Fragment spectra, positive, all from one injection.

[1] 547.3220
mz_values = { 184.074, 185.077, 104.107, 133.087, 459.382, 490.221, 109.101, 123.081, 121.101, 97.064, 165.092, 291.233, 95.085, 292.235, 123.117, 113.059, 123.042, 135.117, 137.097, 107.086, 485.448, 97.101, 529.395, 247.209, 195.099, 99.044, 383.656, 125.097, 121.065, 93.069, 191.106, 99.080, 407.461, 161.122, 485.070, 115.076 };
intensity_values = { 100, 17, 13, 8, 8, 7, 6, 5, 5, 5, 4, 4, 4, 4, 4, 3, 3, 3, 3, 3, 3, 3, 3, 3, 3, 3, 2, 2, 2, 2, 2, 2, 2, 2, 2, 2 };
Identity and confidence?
Small ions: 133.087 C6H13O3+, 109.101 C8H13+, 104.107 C5H14NO+. Eluted at 7.4 min.

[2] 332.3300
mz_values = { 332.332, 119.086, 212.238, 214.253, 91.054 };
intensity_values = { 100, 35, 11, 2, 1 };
label = ["C23H42N+ precursor", "C9H11+", "C14H30N+", "C14H32N+", ""]
Identity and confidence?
Likely dodecyl-[(4-ethylphenyl)methyl]-dimethylazanium, CCCCCCCCCCCC[N+](C)(C)Cc1ccc(CC)cc1 or a close isomer (C23H42N, [M]+). Likely class: Benzene and substituted derivatives. (p = 0.72). Eluted at 7.5 min.
Structure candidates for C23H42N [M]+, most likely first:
- dodecyl-[(4-ethylphenyl)methyl]-dimethylazanium, CCCCCCCCCCCC[N+](C)(C)Cc1ccc(CC)cc1, p=72%
- other, p=28%

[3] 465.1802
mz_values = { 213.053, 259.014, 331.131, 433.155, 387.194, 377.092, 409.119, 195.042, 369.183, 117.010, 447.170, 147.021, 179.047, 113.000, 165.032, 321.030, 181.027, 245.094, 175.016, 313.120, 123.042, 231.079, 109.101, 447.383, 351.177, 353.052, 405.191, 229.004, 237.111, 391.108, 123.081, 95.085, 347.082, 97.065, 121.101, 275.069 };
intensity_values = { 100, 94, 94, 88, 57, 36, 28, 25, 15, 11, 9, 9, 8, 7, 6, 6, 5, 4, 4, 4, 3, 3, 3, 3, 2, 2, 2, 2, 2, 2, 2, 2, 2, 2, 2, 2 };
label = ["", "C6H13O7P2+", "", "C19H31O7P2+ (loss of CH4O)", "", "C15H23O7P2+ (loss of C5H12O)", "C16H27O8P2+ (loss of C4H8)", "C6H12O5P+", "C19H30O5P+ (loss of CH5O3P)", "", "C20H33O7P2+ (loss of H2O)", "C5H8O3P+", "C6H12O4P+", "CH6O4P+", "C5H10O4P+", "C11H15O7P2+", "C5H10O5P+", "C11H18O4P+", "", "", "", "", "", "", "", "", "", "", "", "", "", "", "", "", "", ""]
Which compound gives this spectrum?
Ion formula probably C20H35O8P2+. (p = 0.61). Eluted at 7.5 min.

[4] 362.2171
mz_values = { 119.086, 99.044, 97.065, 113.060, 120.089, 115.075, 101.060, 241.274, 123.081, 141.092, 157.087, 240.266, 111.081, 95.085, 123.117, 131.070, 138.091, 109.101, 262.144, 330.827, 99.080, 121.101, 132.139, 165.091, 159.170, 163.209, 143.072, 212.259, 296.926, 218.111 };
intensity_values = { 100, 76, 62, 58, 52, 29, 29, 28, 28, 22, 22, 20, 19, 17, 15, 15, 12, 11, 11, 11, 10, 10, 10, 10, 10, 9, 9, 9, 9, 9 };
label = ["C9H11+", "C5H7O2+", "C6H9O+", "C6H9O2+", "", "C6H11O2+", "C5H9O2+", "", "C8H11O+", "C8H13O2+", "C8H13O3+", "", "C7H11O+", "C7H11+", "C9H15+", "C6H11O3+", "", "C8H13+", "C15H20NO3+", "", "C6H11O+", "C9H13+", "", "C10H13O2+", "", "", "", "", "", ""]
Identity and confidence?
Ion formula probably C17H32NO7+. (p = 0.59). Eluted at 7.5 min.

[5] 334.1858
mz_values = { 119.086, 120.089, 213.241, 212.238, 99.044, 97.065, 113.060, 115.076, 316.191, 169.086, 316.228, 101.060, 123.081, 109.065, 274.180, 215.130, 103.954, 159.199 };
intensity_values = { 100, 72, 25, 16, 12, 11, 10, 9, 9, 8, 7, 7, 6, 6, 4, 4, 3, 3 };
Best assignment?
Small ions: 119.086 C9H11+, 115.076 C6H11O2+, 113.060 C6H9O2+, 109.065 C7H9O+, 101.060 C5H9O2+, 99.044 C5H7O2+, 97.065 C6H9O+. Eluted at 7.5 min.

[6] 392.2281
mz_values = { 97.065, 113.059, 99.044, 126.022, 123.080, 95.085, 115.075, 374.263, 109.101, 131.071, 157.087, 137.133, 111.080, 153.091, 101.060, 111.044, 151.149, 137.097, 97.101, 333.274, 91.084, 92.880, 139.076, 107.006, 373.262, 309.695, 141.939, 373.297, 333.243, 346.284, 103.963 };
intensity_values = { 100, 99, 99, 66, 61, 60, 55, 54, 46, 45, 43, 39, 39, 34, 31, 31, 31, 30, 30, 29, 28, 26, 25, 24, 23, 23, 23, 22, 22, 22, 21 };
label = ["C6H9O+", "C6H9O2+", "C5H7O2+", "", "C8H11O+", "C7H11+", "C6H11O2+", "", "C8H13+", "C6H11O3+", "C8H13O3+", "C10H17+", "C7H11O+", "C9H13O2+", "C5H9O2+", "C6H7O2+", "C11H19+", "C9H13O+", "C7H13+", "", "", "", "C8H11O2+", "", "", "", "", "", "", "", ""]
What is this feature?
Ion formula probably C18H34NO8+. This spectrum alone may not be enough to confirm it. (p = 0.54). Eluted at 7.5 min.
Structure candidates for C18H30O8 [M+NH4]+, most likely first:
- C=C(C)C(=O)OCCOCCOCCOCCOCCOC(=O)C(=C)C, p=22%
- other, p=78%

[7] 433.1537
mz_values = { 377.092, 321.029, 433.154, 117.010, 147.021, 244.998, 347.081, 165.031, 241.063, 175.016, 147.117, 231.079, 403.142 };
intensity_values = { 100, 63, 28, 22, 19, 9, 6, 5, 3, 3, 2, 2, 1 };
label = ["C15H23O7P2+ (loss of C4H8)", "C11H15O7P2+", "C19H31O7P2+ precursor", "", "C5H8O3P+", "C5H11O7P2+", "C14H21O6P2+ (loss of C5H10O)", "C5H10O4P+", "", "", "", "", ""]
What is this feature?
Ion formula probably C19H31O7P2+. (p = 0.54). Eluted at 7.6 min.
Structure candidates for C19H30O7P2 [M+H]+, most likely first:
- CC(C)(C)c1ccc(OP2(=O)OCC3(COP(=O)(O)C3)CO2)c(C(C)(C)C)c1 (in silico), p=16%
- other, p=84%

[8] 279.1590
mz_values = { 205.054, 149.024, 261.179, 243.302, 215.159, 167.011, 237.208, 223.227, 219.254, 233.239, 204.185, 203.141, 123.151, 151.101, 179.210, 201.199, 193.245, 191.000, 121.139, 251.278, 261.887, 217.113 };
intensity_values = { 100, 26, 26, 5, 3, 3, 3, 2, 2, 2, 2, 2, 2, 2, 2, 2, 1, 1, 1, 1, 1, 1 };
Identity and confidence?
Ion formula probably C16H23O4+. Much of the strong signal is not assigned to this ion. Eluted at 7.7 min.

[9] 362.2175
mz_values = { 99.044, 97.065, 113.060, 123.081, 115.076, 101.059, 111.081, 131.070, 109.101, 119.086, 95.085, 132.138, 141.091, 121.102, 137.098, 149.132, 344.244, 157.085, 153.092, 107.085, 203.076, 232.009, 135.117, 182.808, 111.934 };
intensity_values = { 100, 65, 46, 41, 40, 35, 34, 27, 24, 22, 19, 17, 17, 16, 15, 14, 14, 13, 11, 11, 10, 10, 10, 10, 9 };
label = ["C5H7O2+", "C6H9O+", "C6H9O2+", "C8H11O+", "C6H11O2+", "C5H9O2+", "C7H11O+", "C6H11O3+", "C8H13+", "C9H11+", "C7H11+", "", "C8H13O2+", "C9H13+", "", "C11H17+", "", "C8H13O3+", "", "C8H11+", "", "", "C10H15+", "", ""]
Which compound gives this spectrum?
Ion C17H32NO7+, likely [M+NH4]+ of C17H28O7; structure open. (p = 0.79). Eluted at 7.7 min.

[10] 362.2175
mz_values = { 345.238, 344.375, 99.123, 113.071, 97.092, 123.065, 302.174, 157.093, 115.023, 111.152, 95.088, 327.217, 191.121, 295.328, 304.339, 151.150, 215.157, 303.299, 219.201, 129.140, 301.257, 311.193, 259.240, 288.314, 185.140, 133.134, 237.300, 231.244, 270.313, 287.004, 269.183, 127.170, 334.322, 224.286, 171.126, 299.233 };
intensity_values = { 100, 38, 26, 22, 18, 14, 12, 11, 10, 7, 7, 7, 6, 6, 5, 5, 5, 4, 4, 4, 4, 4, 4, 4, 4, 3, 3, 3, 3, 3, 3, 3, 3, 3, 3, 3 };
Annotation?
Composition C17H32NO7+; not identified further. A better scan would help confirm this. Much of the strong signal is not assigned to this ion. Eluted at 7.7 min.

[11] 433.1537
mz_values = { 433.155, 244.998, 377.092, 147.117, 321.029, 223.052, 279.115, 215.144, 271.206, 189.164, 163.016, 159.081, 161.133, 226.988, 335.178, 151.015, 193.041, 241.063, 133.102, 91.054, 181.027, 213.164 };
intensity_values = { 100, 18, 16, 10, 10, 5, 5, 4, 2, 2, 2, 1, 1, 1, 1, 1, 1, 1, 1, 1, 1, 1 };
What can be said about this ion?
Tentative formulas, best first: C19H31O7P2+, score 0.29. Losses from the precursor: C4H8 to 377.092. Small ions: 161.133 C12H17+, 147.117 C11H15+. Eluted at 7.7 min.

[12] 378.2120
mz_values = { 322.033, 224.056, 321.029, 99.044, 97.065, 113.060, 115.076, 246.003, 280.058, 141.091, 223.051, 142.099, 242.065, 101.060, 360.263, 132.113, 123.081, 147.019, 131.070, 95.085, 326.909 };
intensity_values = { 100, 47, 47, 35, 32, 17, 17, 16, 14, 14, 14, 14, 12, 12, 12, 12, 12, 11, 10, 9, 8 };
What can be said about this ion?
Ion formula probably C17H32NO8+. This spectrum alone may not be enough to confirm it. Eluted at 7.7 min.

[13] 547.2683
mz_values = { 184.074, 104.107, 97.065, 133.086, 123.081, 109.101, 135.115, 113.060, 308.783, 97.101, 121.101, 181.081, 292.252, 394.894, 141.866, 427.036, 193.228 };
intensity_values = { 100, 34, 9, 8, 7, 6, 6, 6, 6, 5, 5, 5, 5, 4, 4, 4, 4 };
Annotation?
Small ions: 133.086 C6H13O3+, 123.081 C8H11O+, 121.101 C9H13+, 109.101 C8H13+, 104.107 C5H14NO+, 97.101 C7H13+, 97.065 C6H9O+. Eluted at 7.7 min.

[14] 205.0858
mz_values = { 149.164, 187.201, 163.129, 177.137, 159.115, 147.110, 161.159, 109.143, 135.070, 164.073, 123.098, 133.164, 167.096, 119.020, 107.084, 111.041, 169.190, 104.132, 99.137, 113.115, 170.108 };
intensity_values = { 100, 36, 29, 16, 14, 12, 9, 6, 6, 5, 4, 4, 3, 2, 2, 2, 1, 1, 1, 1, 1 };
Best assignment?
Ion formula probably C12H13O3+. A better scan would help confirm this. Much of the strong signal is not assigned to this ion. Eluted at 7.7 min.

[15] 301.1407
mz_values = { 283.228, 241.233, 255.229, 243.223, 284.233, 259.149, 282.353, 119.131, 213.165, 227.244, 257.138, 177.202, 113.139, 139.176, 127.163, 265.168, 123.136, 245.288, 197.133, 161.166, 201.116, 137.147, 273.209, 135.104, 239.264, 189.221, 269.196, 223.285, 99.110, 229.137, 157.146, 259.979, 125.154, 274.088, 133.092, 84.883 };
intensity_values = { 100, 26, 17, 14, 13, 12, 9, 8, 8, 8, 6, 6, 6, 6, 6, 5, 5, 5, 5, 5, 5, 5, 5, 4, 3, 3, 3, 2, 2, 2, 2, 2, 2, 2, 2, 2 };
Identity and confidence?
Composition C16H22NaO4+; not identified further. Another ion of the same compound would help confirm this. Much of the strong signal is not assigned to this ion. Eluted at 7.8 min.

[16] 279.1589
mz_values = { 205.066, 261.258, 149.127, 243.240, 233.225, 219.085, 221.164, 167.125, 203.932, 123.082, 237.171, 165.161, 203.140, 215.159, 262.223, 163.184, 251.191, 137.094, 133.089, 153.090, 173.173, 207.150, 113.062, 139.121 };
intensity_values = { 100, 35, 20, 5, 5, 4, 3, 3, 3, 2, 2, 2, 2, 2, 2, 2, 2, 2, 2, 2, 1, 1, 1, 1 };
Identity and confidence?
Composition C16H23O4+; not identified further. A better scan would help confirm this. Much of the strong signal is not assigned to this ion. Eluted at 7.8 min.

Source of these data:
Species: Homo sapiens
Instrument: LTQ Orbitrap Velos
Preparation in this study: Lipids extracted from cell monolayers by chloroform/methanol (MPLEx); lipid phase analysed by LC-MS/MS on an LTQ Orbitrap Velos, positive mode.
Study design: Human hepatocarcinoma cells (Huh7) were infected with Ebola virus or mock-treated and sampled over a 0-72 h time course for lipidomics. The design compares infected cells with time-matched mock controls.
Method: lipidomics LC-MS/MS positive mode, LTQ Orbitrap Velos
Extract: chloroform/methanol lipid phase (MPLEx)
Treatment: mock infection (no virus)
Time: 0 h
Material: hepatocarcinoma cell line cells
Title: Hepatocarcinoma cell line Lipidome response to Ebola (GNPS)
Keywords: omics, lipidomics, Ebola
